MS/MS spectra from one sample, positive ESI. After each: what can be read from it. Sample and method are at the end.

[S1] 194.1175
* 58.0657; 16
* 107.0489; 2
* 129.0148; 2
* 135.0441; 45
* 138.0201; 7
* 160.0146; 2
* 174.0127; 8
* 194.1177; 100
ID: Assigned ions: 135.0441 C8H7O2+, 58.0657 C3H8N+. C11H16NO2+; most likely C11H16NO2 as [M]+. No structure assigned. It comes off at 28 s.
Possible structures for C11H16NO2 [M]+ (probability): (4-carboxyphenyl)methyl-trimethylazanium, C[N+](C)(C)Cc1ccc(C(=O)O)cc1 0.48; (3-carboxyphenyl)methyl-trimethylazanium, C[N+](C)(C)Cc1cccc(C(=O)O)c1 0.03; not listed 0.49

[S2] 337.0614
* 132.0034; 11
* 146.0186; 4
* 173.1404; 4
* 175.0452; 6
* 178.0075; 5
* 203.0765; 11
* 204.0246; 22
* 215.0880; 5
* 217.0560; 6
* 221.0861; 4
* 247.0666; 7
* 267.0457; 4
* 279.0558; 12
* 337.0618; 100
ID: C13H13N4O5S+; most likely C13H12N4O5S as [M+H]+. No structure assigned. A better scan would help confirm this. It comes off at 32 s.

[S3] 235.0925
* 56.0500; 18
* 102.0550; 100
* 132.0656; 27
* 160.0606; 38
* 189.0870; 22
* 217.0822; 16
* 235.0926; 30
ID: Peaks explained: 189.0870 C7H13N2O4+, 160.0606 C6H10NO4+, 132.0656 C5H10NO3+, 102.0550 C4H8NO2+. [M+H]+ of C8H14N2O6, probably Ethylenediaminetriacetic acid, O=C(O)CNCCN(CC(=O)O)CC(=O)O. Likely class: Carboxylic acids and derivatives. It comes off at 39 s.
Possible structures for C8H14N2O6 [M+H]+ (probability): Ethylenediaminetriacetic acid, O=C(O)CNCCN(CC(=O)O)CC(=O)O 0.71; not listed 0.29

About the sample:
Species: Homo sapiens
Instrument: Q Exactive
Clinical group: rheumatoid arthritis
Time: 14 days before diet
Material: blood plasma
Treatment: Rox diet
Data set: Pilot Data - Human Rheumatoid arthritis
Tags: blood serum, blood plasma, fecal, human, metabolomics
